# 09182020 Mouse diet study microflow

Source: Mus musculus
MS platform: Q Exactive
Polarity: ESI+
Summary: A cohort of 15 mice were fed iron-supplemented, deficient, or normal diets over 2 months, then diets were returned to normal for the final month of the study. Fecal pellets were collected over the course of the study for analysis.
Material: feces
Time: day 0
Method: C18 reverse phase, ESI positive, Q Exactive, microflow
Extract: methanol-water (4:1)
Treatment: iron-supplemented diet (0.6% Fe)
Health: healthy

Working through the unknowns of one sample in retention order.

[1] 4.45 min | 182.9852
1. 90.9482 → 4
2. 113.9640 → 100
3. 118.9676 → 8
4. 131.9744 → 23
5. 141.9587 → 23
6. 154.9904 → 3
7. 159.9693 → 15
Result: Likely inorganic or metal-containing ion. Confidence 0.80.

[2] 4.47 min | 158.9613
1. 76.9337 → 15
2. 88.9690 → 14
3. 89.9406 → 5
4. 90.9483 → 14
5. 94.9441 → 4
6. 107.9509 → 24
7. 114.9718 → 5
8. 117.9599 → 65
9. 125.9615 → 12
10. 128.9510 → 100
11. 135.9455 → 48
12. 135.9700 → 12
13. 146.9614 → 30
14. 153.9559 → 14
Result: Likely inorganic or metal-containing ion. Confidence 0.80.

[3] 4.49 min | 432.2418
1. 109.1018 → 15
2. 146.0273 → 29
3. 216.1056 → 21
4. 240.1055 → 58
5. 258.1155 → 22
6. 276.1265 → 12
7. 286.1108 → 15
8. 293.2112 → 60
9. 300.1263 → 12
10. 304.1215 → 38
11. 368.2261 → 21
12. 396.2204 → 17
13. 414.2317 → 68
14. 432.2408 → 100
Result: Ion C21H38NO6S+, likely [M+H]+ of C21H37NO6S; structure open. A better scan would help confirm this. Confidence 0.82.
Peaks: 109.1018 = C8H13+ | 146.0273 = C5H8NO2S+ | 216.1056 = C10H18NO2S+ | 240.1055 = C12H18NO2S+ | 276.1265 = C12H22NO4S+ | 286.1108 = C13H20NO4S+ | 293.2112 = C18H29O3+ | 300.1263 = C14H22NO4S+ | 304.1215 = C13H22NO5S+ | 368.2261 = C20H34NO3S+ | 396.2204 = C21H34NO4S+ | 414.2317 = C21H36NO5S+ | 432.2408 = precursor
